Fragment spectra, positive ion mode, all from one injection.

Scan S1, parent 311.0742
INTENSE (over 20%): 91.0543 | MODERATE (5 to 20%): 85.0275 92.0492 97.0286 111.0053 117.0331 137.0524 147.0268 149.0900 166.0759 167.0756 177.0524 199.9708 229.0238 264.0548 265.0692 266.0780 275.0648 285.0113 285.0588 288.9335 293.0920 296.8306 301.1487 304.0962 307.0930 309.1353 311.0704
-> Mass differences fit CH2O2 to 265.0692. Fragments with one fitting formula: 92.0492 C6H6N+, 91.0543 C7H7+. Possible markers: 91.0543 (benzyl or tropylium). Observed at 1.6 min.

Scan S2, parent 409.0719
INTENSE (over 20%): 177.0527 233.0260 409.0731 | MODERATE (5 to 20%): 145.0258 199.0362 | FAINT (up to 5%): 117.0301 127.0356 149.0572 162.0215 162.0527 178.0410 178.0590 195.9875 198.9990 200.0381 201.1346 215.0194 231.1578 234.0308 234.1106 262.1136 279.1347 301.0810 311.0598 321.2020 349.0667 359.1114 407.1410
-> Main product ions: 233.0260 C6H10NaO8+, 199.0362 C10H8NaO3+, 177.0527 C8H10NaO3+, 145.0258 C7H6NaO2+. Likely O-Feruloylgalactaric acid, COc1cc(C=CC(=O)OC(C(=O)O)C(O)C(O)C(O)C(=O)O)ccc1O (C16H18O11, [M+Na]+). Likely class: Organooxygen compounds. Observed at 1.7 min.
Possible structures for C16H18O11 [M+Na]+ (probability): O-Feruloylgalactaric acid, COc1cc(C=CC(=O)OC(C(=O)O)C(O)C(O)C(O)C(=O)O)ccc1O: 81%; something else: 19%

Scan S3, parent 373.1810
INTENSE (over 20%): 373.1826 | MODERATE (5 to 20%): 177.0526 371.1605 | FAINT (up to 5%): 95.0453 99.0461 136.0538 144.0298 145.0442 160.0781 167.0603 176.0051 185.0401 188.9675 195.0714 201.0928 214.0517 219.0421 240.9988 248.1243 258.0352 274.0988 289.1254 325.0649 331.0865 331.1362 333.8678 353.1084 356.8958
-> Ion formula probably C16H30NaO8+. This ion alone may not settle the call. Observed at 1.7 min.

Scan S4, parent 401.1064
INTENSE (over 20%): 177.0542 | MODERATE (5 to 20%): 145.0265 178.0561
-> C17H21O11+; most likely C17H20O11 as [M+H]+. No structure assigned. This ion alone may not settle the call. Observed at 1.7 min.

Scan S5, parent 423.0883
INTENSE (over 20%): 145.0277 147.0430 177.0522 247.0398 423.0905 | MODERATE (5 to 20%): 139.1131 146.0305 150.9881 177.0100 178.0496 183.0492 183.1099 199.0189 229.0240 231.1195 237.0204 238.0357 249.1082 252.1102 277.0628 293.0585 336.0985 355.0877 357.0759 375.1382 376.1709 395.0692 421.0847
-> C17H20NaO11+; most likely C17H20O11 as [M+Na]+. No structure assigned. A better scan would help confirm this. Observed at 1.7 min.
Possible structures for C17H20O11 [M+Na]+ (probability): COc1cc(C=CC(=O)OC(C(=O)O)C(O)C(OC)C(O)C(=O)O)ccc1O: 19%; something else: 81%

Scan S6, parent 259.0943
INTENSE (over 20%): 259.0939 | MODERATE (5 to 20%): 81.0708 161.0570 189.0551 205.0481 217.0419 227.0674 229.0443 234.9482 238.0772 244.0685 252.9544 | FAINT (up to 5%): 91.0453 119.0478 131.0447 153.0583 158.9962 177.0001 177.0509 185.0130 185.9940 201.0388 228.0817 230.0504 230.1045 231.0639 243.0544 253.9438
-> Mass differences fit C2H4 to 231.0639, CH4O to 227.0674. The ion is C15H15O4+. A better scan would help confirm this. Observed at 1.8 min.

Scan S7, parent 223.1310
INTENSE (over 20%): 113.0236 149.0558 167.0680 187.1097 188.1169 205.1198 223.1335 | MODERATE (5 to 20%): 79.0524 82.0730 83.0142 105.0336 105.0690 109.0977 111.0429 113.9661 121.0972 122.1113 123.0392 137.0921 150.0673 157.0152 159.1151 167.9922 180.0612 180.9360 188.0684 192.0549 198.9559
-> Mass differences fit H2O to 205.1198, 2 H2O to 187.1097, C4H8 to 167.0680, CH2O2 + H2O to 159.1151. The ion is C13H19O3+. A better scan would help confirm this. Some main peaks are unassigned, so the spectrum may be mixed. Observed at 1.8 min.

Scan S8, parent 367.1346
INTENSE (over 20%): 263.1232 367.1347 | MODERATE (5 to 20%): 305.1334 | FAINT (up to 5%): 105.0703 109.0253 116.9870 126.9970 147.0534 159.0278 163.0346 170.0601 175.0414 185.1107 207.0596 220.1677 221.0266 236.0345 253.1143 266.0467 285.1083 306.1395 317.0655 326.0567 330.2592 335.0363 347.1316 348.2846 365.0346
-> Ion formula probably C16H24NaO8+. A better scan would help confirm this. Observed at 1.8 min.

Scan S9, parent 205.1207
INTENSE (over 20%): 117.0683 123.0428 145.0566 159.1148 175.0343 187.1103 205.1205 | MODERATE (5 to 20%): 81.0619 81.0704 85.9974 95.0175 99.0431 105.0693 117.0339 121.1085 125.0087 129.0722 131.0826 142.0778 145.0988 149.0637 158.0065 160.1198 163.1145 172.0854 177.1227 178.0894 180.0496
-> Mass differences fit H2O to 187.1103, CH2O2 to 159.1148, C2H4O2 to 145.0988. Assigned ions: 187.1103 C13H15O+, 123.0428 C7H7O2+, 117.0683 C9H9+, 117.0339 C8H5O+. Ion formula probably C13H17O2+. Observed at 1.8 min.

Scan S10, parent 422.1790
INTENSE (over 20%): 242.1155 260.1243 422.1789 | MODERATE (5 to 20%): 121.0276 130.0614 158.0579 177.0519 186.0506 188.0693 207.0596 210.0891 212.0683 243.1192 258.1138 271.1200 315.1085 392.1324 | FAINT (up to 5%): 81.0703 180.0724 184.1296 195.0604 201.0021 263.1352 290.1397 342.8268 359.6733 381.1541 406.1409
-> C22H24N5O4+; most likely C22H23N5O4 as [M+H]+. No structure assigned. A better scan would help confirm this. Observed at 1.8 min.

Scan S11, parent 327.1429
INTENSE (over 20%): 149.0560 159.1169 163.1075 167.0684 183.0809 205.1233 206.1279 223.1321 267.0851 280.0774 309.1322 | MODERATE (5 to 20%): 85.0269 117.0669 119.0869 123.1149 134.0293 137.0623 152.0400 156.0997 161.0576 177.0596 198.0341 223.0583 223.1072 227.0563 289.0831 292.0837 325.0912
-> Mass differences fit H2O to 309.1322. Ion formula probably C16H23O7+. A better scan would help confirm this. Some main peaks are unassigned, so the spectrum may be mixed. Observed at 1.8 min.

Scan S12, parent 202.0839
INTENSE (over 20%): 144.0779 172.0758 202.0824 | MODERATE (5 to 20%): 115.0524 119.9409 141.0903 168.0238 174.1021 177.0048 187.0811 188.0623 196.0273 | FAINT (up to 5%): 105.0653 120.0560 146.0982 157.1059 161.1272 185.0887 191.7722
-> Ion formula probably C10H13NNaO2+. Observed at 1.9 min.

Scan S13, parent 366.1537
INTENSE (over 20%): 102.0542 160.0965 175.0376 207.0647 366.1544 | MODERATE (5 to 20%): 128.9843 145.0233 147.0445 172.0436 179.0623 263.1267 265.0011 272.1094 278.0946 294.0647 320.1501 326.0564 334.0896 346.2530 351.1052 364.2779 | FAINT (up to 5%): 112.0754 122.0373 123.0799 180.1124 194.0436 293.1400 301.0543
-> Mass differences fit CH2O2 to 320.1501. The ion is C18H24NO7+. A better scan would help confirm this. Observed at 1.9 min.
Possible structures for C18H23NO7 [M+H]+ (probability): COc1cc(C=CC(=O)OC2CC(C(=O)[O-])[N+](C)(C)C2)cc(OC)c1O (in silico): 14%; COc1cc(C=CC(=O)OC2CCN(C)C(C(=O)O)C2)cc(OC)c1O (in silico): 3%; something else: 83%

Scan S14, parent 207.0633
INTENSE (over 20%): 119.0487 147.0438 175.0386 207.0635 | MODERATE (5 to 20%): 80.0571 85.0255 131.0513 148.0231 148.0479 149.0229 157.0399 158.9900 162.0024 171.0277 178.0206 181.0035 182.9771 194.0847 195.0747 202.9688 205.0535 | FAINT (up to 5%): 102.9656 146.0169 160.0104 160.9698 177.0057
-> Peaks explained: 175.0386 C10H7O3+, 149.0229 C8H5O3+, 147.0438 C9H7O2+, 119.0487 C8H7O+. Ion formula probably C11H11O4+. Observed at 1.9 min.

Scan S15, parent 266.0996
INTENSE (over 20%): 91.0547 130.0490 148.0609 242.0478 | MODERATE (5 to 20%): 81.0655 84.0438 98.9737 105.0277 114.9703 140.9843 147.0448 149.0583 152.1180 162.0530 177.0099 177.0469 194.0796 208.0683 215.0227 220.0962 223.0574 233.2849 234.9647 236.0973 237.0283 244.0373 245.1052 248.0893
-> Mass differences fit H2O to 248.0893. The ion is C13H16NO5+. A better scan would help confirm this. Observed at 1.9 min.
Possible structures for C13H15NO5 [M+H]+ (probability): N-Phenylacetylglutamic acid, O=C(O)CCC(NC(=O)Cc1ccccc1)C(=O)O: 15%; CC(C(=O)O)C(NC(=O)Cc1ccccc1)C(=O)O (in silico): 5%; something else: 80%

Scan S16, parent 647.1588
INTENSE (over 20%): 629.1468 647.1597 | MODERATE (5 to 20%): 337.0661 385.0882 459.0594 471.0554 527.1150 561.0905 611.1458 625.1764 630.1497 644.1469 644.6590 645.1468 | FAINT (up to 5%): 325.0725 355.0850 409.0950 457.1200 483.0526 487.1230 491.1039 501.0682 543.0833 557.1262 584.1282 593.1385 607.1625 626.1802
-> Mass differences fit H2O to 629.1468. Assigned ions: 629.1468 C28H30NaO15+, 471.0554 C20H16NaO12+. Ion formula probably C28H32NaO16+. Observed at 1.9 min.

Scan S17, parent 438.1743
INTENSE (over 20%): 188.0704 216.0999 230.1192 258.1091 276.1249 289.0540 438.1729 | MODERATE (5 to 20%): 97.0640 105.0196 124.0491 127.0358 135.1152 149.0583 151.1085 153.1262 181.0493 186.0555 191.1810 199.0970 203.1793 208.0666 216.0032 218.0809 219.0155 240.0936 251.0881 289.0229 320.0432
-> Mass differences fit C6H12O6 to 258.1091. Ion formula probably C21H28NO9+. A better scan would help confirm this. Observed at 1.9 min.

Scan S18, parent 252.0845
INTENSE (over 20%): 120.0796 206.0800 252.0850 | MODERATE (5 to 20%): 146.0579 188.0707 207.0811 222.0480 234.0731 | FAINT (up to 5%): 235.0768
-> Mass differences fit CH2O2 to 206.0800. Assigned ions: 206.0800 C11H12NO3+, 120.0796 C8H10N+. Likely n-carboxyacetyl-d-phenylalanine, O=C(O)CC(=O)NC(Cc1ccccc1)C(=O)O (C12H13NO5, [M+H]+). Likely class: Carboxylic acids and derivatives. Observed at 1.9 min.
Possible structures for C12H13NO5 [M+H]+ (probability): n-carboxyacetyl-d-phenylalanine, O=C(O)CC(=O)NC(Cc1ccccc1)C(=O)O: 73%; something else: 27%

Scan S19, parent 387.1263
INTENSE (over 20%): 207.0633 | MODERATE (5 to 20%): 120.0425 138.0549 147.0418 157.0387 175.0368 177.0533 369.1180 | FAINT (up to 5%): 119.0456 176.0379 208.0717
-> Mass differences fit C6H12O6 to 207.0633. C17H23O10+; most likely C17H22O10 as [M+H]+. No structure assigned. A better scan would help confirm this. Observed at 1.9 min.

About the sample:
Species: Citrus sinensis
MS platform: maXis 4G
Preparation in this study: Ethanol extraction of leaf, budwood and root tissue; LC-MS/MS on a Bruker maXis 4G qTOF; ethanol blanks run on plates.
Disease rating: 3
Setting: orchard grove
Material: Roots
Strain: Temple scion
Extract: ethanol
Genotype: rootstock Cleopatra Mandarin
Data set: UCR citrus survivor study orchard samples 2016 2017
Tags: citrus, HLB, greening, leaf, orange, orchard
